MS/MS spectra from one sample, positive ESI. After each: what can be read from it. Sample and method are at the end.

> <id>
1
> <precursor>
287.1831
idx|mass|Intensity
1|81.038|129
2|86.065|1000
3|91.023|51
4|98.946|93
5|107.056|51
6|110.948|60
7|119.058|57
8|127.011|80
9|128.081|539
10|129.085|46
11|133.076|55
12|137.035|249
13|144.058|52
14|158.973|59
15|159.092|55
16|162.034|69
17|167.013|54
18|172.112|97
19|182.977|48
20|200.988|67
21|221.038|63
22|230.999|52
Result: Fragments with one fitting formula: 133.076 C8H9N2+. No formula scored well. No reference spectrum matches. Observed at 3.3 min.

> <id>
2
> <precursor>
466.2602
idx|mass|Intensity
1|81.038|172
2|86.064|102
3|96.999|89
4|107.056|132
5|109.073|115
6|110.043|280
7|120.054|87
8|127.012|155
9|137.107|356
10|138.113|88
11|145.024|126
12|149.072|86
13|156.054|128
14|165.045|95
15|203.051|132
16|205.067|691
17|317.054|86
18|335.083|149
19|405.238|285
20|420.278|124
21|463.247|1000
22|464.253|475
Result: Fragments with one fitting formula: 137.107 C8H13N2+. No formula scored well. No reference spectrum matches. Observed at 3.3 min.

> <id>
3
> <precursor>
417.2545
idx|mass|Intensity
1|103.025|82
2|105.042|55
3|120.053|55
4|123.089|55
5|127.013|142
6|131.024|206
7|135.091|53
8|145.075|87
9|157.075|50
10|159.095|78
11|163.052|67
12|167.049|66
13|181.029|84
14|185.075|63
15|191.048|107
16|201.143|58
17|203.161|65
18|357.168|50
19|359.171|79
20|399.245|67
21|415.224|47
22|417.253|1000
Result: Fragments with one fitting formula: 145.075 C9H9N2+. No formula scored well. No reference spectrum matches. Observed at 3.6 min.

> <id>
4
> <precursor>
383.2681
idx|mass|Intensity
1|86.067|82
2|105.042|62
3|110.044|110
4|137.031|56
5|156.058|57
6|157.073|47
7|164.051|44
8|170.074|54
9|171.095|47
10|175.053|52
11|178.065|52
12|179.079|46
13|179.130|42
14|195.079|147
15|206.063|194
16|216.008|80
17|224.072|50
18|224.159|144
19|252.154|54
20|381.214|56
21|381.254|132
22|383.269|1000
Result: No formula scored well. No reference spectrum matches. Observed at 3.6 min.

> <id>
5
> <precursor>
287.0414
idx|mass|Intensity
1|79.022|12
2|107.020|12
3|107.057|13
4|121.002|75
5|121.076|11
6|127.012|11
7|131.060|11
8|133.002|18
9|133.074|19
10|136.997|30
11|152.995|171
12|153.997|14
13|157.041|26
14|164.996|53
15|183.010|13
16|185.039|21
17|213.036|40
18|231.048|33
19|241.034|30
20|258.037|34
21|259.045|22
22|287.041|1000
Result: Neutral losses: CO to 259.045. Fragments with one fitting formula: 131.060 C8H7N2+, 121.076 C7H9N2+. No formula scored well. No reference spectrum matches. Observed at 3.7 min.

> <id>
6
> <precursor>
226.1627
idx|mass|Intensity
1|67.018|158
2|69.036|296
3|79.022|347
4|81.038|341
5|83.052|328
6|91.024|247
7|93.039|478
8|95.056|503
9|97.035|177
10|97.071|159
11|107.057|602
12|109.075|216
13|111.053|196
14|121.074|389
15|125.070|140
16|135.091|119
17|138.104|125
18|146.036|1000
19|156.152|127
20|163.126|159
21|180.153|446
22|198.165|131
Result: No formula scored well. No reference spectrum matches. Observed at 3.8 min.

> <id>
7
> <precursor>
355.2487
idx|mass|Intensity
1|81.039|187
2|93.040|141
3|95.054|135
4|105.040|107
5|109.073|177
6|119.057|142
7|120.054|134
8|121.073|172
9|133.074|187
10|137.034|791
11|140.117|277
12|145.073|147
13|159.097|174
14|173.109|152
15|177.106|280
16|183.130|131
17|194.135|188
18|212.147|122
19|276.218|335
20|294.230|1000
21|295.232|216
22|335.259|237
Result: No formula scored well. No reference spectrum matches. Observed at 3.7 min.

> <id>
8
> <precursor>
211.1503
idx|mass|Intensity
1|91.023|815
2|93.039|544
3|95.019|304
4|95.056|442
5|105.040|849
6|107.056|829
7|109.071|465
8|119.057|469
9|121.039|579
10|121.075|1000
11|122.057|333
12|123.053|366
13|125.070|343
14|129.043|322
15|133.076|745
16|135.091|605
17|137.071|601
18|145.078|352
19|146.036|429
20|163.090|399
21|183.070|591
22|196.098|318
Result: No formula scored well. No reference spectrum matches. Observed at 3.2 min.

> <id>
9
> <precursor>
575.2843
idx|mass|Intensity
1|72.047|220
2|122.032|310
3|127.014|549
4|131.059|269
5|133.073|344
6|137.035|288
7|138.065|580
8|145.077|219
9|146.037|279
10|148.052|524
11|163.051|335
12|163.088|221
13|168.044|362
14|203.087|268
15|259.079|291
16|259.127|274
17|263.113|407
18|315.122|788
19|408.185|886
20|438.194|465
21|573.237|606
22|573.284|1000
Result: Fragments with one fitting formula: 145.077 C9H9N2+. No formula scored well. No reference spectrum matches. Observed at 3.4 min.

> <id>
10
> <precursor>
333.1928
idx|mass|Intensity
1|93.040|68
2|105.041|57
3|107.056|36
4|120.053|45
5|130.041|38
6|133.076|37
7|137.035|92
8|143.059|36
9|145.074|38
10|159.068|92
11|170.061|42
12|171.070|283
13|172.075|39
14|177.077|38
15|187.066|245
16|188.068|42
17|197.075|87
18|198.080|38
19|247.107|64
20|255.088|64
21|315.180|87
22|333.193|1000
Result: Neutral losses: H2O to 315.180. Fragments with one fitting formula: 133.076 C8H9N2+. No formula scored well. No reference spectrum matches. Observed at 3.4 min.

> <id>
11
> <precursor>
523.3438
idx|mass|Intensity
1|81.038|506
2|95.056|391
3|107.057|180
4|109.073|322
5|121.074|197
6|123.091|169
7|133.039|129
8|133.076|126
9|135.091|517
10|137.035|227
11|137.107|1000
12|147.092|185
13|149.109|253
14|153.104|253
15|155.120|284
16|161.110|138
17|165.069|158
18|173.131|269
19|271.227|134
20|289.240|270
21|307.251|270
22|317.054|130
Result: Fragments with one fitting formula: 147.092 C9H11N2+, 137.107 C8H13N2+, 135.091 C8H11N2+, 133.076 C8H9N2+, 123.091 C7H11N2+. No formula scored well. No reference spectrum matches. Observed at 3.3 min.

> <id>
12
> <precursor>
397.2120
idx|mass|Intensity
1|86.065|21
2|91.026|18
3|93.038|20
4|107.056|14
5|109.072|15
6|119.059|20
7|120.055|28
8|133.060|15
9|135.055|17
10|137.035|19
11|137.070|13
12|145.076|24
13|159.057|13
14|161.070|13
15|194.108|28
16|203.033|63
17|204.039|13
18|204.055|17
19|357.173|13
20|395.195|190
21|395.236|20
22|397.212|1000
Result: Fragments with one fitting formula: 145.076 C9H9N2+, 120.055 C6H6N3+. No formula scored well. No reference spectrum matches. Observed at 3.2 min.

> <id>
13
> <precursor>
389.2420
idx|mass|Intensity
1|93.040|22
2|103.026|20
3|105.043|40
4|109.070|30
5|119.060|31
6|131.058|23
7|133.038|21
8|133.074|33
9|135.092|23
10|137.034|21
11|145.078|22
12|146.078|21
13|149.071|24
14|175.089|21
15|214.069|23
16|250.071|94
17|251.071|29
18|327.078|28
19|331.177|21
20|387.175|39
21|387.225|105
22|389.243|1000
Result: Fragments with one fitting formula: 135.092 C8H11N2+, 119.060 C7H7N2+. No formula scored well. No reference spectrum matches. Observed at 3.6 min.

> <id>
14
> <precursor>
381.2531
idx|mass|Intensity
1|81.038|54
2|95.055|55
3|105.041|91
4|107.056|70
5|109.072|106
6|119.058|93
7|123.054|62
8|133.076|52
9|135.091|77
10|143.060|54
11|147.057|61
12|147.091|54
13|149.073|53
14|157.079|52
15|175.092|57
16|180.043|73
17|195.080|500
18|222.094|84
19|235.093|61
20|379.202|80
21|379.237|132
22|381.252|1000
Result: Best ion formula, uncertain: C24H33N2O2+. This scan alone may not settle the call. Observed at 3.7 min.

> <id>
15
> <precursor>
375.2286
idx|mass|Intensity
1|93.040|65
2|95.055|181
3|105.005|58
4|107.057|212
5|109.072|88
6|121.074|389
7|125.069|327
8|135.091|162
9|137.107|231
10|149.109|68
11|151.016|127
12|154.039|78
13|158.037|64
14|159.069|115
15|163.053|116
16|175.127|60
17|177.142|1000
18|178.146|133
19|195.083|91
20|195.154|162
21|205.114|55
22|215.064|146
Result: Fragments with one fitting formula: 137.107 C8H13N2+, 135.091 C8H11N2+. No formula scored well. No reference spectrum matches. Observed at 3.2 min.

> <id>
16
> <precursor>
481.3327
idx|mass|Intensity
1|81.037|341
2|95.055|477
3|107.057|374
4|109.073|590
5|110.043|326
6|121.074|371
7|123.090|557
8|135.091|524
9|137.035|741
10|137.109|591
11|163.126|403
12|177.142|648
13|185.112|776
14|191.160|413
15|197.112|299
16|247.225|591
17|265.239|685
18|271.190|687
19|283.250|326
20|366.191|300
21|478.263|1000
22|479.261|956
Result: Fragments with one fitting formula: 135.091 C8H11N2+. No formula scored well. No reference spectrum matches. Observed at 3.5 min.

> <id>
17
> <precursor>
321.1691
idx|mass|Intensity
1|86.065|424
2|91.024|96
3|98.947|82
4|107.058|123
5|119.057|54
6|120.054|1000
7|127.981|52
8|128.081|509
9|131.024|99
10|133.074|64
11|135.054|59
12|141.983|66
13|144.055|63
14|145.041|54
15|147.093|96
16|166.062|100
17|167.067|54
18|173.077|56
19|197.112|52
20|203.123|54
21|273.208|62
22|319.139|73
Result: Fragments with one fitting formula: 144.055 C8H6N3+, 128.081 C5H10N3O+. No formula scored well. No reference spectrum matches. Observed at 3.4 min.

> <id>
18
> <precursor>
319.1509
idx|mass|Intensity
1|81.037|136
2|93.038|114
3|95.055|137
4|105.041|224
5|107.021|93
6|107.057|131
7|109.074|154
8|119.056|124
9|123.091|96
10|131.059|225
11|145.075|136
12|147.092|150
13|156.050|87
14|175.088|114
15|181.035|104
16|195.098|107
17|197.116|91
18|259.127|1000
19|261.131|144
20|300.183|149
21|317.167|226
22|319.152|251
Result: Fragments with one fitting formula: 123.091 C7H11N2+. No formula scored well. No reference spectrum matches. Observed at 3.6 min.

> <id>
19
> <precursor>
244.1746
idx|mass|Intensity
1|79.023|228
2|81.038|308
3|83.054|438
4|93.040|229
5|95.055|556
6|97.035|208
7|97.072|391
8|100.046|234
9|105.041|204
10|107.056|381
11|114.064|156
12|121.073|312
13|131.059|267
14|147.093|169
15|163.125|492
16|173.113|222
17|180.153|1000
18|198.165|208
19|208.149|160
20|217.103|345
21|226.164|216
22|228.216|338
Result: Neutral losses: H2O to 226.164. No formula scored well. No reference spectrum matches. Observed at 3.8 min.

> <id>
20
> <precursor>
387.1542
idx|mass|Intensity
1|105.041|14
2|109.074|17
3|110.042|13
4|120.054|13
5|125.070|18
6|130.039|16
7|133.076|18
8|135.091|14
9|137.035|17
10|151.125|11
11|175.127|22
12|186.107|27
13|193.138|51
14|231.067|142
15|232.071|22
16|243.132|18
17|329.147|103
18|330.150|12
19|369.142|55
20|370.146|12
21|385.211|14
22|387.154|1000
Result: Neutral losses: H2O to 369.142. Fragments with one fitting formula: 135.091 C8H11N2+, 133.076 C8H9N2+. No formula scored well. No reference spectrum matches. Observed at 3.3 min.

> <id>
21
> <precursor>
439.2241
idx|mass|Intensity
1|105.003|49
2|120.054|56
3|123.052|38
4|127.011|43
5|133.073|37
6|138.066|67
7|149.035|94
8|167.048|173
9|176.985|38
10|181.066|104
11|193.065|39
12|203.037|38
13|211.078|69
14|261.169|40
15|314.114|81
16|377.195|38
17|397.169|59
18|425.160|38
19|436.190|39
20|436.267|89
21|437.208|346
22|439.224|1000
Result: Fragments with one fitting formula: 138.066 C6H8N3O+. No formula scored well. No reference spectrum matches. Observed at 3.3 min.

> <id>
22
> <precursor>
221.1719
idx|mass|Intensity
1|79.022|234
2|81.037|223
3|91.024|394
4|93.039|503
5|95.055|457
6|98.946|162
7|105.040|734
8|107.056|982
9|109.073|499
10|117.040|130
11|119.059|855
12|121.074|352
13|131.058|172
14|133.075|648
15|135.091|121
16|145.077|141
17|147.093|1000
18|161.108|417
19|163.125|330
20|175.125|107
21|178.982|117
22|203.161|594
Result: Neutral losses: H2O to 203.161. No formula scored well. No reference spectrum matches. Observed at 3.4 min.

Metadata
Sample origin: Bolbitius titubans
MS platform: impact HD
Setting: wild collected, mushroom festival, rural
Material: mushroom fruiting body tissue
Extract: methanol
Study: Mount Pisgah Mushrooms 2019 Samples
